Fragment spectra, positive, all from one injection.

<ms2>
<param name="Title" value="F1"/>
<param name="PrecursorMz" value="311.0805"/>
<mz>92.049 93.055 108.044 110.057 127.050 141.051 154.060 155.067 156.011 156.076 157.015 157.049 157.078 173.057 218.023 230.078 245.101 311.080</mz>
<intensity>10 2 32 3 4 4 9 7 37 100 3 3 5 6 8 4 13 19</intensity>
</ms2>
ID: [M+H]+ of C12H14N4O4S, probably Sulfadimethoxine, COc1cc(NS(=O)(=O)c2ccc(N)cc2)nc(OC)n1. Observed at 261 s.
Chance of each structure for C12H14N4O4S [M+H]+: Sulfadimethoxine, COc1cc(NS(=O)(=O)c2ccc(N)cc2)nc(OC)n1: 0.79; sulphamoprine, COc1cc(OC)nc(NS(=O)(=O)c2ccc(N)cc2)n1: 0.09; Sulfadoxine, COc1ncnc(NS(=O)(=O)c2ccc(N)cc2)c1OC: 0.05; not listed: 0.07
Annotated peaks: 92.049: C6H6N+; 108.044: C6H6NO+; 154.060: C6H8N3O2+ loss of C6H7NO2S; 156.011: C6H6NO2S+ loss of C6H9N3O2; 156.076: C6H10N3O2+ loss of C6H5NO2S; 218.023: C6H8N3O4S+ loss of C6H7N; 245.101: C12H13N4O2+ loss of H2O2S; 311.080: C12H15N4O4S+ precursor

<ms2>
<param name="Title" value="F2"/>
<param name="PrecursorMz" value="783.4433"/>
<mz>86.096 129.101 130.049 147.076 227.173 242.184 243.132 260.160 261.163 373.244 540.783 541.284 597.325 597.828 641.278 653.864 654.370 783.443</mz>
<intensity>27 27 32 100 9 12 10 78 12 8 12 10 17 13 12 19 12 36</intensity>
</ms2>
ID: Fragments with one fitting formula: 147.076 C5H11N2O3+, 130.049 C5H8NO3+, 86.096 C5H12N+. Often a marker: 86.096 (leucine or isoleucine immonium); isomers are possible. Observed at 269 s.

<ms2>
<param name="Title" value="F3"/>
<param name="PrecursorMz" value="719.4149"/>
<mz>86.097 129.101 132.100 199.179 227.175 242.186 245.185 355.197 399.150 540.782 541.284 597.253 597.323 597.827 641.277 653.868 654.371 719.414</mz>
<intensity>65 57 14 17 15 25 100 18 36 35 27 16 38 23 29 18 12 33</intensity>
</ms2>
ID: Fragments with one fitting formula: 86.097 C5H12N+. Often a marker: 86.097 (leucine or isoleucine immonium); isomers are possible. Observed at 274 s.

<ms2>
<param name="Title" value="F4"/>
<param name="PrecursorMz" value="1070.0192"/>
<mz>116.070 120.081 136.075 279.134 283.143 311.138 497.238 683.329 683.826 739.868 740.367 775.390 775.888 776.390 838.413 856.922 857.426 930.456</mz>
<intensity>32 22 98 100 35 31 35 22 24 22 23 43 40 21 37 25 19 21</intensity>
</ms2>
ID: Fragments with one fitting formula: 120.081 C8H10N+, 116.070 C5H10NO2+. Often a marker: 120.081 (phenylalanine immonium); isomers are possible. Observed at 285 s.

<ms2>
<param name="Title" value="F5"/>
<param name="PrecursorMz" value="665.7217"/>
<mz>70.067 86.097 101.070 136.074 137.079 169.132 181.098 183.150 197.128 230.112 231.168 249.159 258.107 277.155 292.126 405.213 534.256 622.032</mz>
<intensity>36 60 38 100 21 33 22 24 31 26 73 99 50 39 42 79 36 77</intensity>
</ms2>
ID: Fragments with one fitting formula: 101.070 C4H9N2O+, 86.097 C5H12N+. Often a marker: 86.097 (leucine or isoleucine immonium); isomers are possible. Observed at 299 s.

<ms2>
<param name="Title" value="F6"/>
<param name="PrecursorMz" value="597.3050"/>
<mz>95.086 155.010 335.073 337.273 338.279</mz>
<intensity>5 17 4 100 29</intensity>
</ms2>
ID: Tentatively the lipid LPI 18:2 (C27H49O12P, [M+H]+). Observed at 394 s.
Annotated peaks: 95.086: C7H11+; 155.010: C3H8O5P+; 335.073: C9H20O11P+; 337.273: C21H37O3+

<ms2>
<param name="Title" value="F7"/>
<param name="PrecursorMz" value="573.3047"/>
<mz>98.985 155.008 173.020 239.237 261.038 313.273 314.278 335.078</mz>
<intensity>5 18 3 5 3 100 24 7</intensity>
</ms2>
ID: Probably LPI 16:0, C25H49O12P, as [M+H]+. Observed at 405 s.
Annotated peaks: 98.985: H4O4P+; 239.237: C16H31O+; 313.273: C19H37O3+

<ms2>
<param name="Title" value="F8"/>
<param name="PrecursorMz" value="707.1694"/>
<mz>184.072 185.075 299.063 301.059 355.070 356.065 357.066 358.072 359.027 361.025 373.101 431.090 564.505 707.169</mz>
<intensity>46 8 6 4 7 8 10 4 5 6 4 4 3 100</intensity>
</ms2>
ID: Likely siloxane background ion. A better scan would help confirm this. Observed at 601 s.

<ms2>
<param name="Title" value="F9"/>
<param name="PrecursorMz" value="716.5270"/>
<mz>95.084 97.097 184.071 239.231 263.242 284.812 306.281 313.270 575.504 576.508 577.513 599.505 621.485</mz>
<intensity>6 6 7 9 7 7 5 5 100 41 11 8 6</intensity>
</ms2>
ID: Ion formula probably C39H75NO8P+. A better scan would help confirm this. Observed at 608 s.
Annotated peaks: 95.084: C7H11+; 575.504: C37H67O4+ loss of C2H8NO4P; 621.485: C34H70O7P+ loss of C5H5NO

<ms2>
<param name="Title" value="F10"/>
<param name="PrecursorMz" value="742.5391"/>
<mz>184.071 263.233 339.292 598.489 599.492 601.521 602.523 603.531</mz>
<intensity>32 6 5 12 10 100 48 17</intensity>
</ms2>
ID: Composition C41H77NO8P+; not identified further. Observed at 615 s.

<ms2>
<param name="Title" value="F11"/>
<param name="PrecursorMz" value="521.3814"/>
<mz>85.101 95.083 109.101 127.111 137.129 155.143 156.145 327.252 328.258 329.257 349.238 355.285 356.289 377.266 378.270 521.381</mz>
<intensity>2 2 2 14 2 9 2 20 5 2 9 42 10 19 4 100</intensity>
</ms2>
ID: Ion formula probably C29H54NaO6+. Observed at 642 s.
Annotated peaks: 109.101: C8H13+; 127.111: C8H15O+; 155.143: C10H19O+; 327.252: C19H35O4+ loss of C10H19NaO2; 355.285: C21H39O4+ loss of C8H15NaO2; 377.266: C21H38NaO4+ loss of C8H16O2; 521.381: C29H54NaO6+ precursor

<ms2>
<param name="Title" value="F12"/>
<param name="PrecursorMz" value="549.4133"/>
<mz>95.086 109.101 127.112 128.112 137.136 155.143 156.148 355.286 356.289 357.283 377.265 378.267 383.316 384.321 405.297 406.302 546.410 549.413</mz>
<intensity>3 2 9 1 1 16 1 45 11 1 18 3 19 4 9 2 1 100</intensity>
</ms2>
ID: Composition C31H58NaO6+; not identified further. Observed at 668 s.
Annotated peaks: 95.086: C7H11+; 127.112: C8H15O+; 155.143: C10H19O+; 377.265: C21H38NaO4+ loss of C10H20O2; 383.316: C23H43O4+ loss of C8H15NaO2; 405.297: C23H42NaO4+ loss of C8H16O2; 549.413: C31H58NaO6+ precursor

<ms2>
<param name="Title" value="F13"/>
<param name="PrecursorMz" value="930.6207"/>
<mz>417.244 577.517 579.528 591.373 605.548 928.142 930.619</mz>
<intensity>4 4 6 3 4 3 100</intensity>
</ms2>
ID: Ion formula probably C51H90NNaO10P+. Observed at 673 s.
Chance of each structure for C51H90NO10P [M+Na]+: CCCCCc1oc(CCCCCCCCCCCCC(=O)OC(COC(=O)CCCCCCCCCCc2oc(CCCCC)c(C)c2C)COP(=O)(O)OCCN)c(C)c1C: 0.16; PE(DiMe(13,5)/DiMe(11,5)), CCCCCc1oc(CCCCCCCCCCCCC(=O)OCC(COP(=O)(O)OCCN)OC(=O)CCCCCCCCCCc2oc(CCCCC)c(C)c2C)c(C)c1C: 0.07; PE(MonoMe(13,5)/MonoMe(13,5)), CCCCCc1cc(C)c(CCCCCCCCCCCCC(=O)OCC(COP(=O)(O)OCCN)OC(=O)CCCCCCCCCCCCc2oc(CCCCC)cc2C)o1: 0.05; PE-NMe(13M5/11D5), CCCCCc1cc(C)c(CCCCCCCCCCCCC(=O)OCC(COP(=O)(O)OCCNC)OC(=O)CCCCCCCCCCc2oc(CCCCC)c(C)c2C)o1: 0.04; not listed: 0.68
Annotated peaks: 579.528: C35H72NaO4+; 930.619: C51H90NNaO10P+ precursor

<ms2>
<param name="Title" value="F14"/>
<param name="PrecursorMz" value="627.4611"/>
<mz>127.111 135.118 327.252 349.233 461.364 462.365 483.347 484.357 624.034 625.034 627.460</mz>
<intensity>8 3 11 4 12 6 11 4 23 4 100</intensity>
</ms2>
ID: Composition C37H64NaO6+; not identified further. Observed at 681 s.

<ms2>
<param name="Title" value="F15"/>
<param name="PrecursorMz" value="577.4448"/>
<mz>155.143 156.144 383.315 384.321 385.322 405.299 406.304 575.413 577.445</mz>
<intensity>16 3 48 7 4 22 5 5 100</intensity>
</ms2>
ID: Ion formula probably C33H62NaO6+. Observed at 698 s.
Annotated peaks: 155.143: C10H19O+; 383.315: C23H43O4+ loss of C10H19NaO2; 577.445: C33H62NaO6+ precursor

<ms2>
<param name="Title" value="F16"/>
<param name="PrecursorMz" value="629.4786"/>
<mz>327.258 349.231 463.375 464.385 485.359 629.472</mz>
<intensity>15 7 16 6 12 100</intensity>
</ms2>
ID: Ion formula probably C39H65O6+. Observed at 705 s.
Annotated peaks: 463.375: C29H51O4+ loss of C10H14O2; 464.385: C29H52O4+•; 485.359: C31H49O4+ loss of C8H16O2; 629.472: C39H65O6+ precursor

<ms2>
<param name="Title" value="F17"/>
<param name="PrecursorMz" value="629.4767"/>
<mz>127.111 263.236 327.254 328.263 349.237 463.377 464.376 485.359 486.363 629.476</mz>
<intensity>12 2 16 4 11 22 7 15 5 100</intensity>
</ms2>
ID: Ion formula probably C39H65O6+. Observed at 707 s.
Annotated peaks: 127.111: C8H15O+; 263.236: C18H31O+; 349.237: C21H33O4+; 463.377: C29H51O4+ loss of C10H14O2; 485.359: C31H49O4+ loss of C8H16O2; 629.476: C39H65O6+ precursor

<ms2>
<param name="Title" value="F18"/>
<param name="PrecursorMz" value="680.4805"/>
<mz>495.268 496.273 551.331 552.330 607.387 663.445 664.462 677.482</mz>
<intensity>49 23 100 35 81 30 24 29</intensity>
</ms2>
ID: Ion formula probably C42H67NO4P+. A better scan would help confirm this. Observed at 710 s.

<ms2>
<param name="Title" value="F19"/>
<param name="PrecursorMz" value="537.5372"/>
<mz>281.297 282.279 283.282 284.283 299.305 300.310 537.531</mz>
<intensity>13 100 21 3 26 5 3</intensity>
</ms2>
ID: Tentatively N-[2-(hexadecanoylamino)ethyl]hexadecanamide, CCCCCCCCCCCCCCCC(=O)NCCNC(=O)CCCCCCCCCCCCCCC or a related isomer (C34H68N2O2, [M+H]+). Observed at 715 s.
Chance of each structure for C34H68N2O2 [M+H]+: N-[2-(hexadecanoylamino)ethyl]hexadecanamide, CCCCCCCCCCCCCCCC(=O)NCCNC(=O)CCCCCCCCCCCCCCC: 0.68; not listed: 0.32
Annotated peaks: 282.279: C18H36NO+; 299.305: C18H39N2O+; 537.531: C34H69N2O2+ precursor

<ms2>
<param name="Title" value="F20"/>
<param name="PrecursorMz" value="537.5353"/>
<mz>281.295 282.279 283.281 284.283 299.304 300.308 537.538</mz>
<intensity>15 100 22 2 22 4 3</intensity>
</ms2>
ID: Tentatively N-[2-(hexadecanoylamino)ethyl]hexadecanamide, CCCCCCCCCCCCCCCC(=O)NCCNC(=O)CCCCCCCCCCCCCCC or a related isomer (C34H68N2O2, [M+H]+). Observed at 716 s.
Chance of each structure for C34H68N2O2 [M+H]+: N-[2-(hexadecanoylamino)ethyl]hexadecanamide, CCCCCCCCCCCCCCCC(=O)NCCNC(=O)CCCCCCCCCCCCCCC: 0.68; not listed: 0.32
Annotated peaks: 281.295: C18H37N2+; 282.279: C18H36NO+; 299.304: C18H39N2O+; 537.538: C34H69N2O2+ precursor

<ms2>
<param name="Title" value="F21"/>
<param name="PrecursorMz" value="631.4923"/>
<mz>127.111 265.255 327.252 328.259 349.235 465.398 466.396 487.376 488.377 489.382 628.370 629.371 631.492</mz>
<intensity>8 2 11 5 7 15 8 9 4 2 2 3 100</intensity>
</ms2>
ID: Composition C37H68NaO6+; not identified further. Observed at 739 s.
Annotated peaks: 127.111: C8H15O+; 327.252: C19H35O4+; 487.376: C29H52NaO4+ loss of C8H16O2; 631.492: C37H68NaO6+ precursor

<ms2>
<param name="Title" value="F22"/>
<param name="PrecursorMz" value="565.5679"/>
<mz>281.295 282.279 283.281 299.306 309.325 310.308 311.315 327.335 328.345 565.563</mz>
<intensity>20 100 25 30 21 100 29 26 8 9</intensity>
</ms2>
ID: Tentatively N-[2-(hexadecanoylamino)ethyl]octadecanamide, CCCCCCCCCCCCCCCCCC(=O)NCCNC(=O)CCCCCCCCCCCCCCC or a related isomer (C36H72N2O2, [M+H]+). Class: Fatty Acyls. Observed at 782 s.
Chance of each structure for C36H72N2O2 [M+H]+: N-[2-(hexadecanoylamino)ethyl]octadecanamide, CCCCCCCCCCCCCCCCCC(=O)NCCNC(=O)CCCCCCCCCCCCCCC: 0.64; not listed: 0.36
Annotated peaks: 281.295: C18H37N2+; 282.279: C18H36NO+; 299.306: C18H39N2O+; 309.325: C20H41N2+; 310.308: C20H40NO+; 327.335: C20H43N2O+; 565.563: C36H73N2O2+ precursor

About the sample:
Source given for the study: food metagenome
Instrument: maXis
Sample metadata: food category: food_source_complex; method: C18 reverse phase UHPLC, ESI positive, Bruker maXis impact HD; setting: liquid; extract: ethanol-water (9:1); material: Pediasure_infant_formula_ready_to_feed
Project: GFOP - Food - Beverage - Data set 1
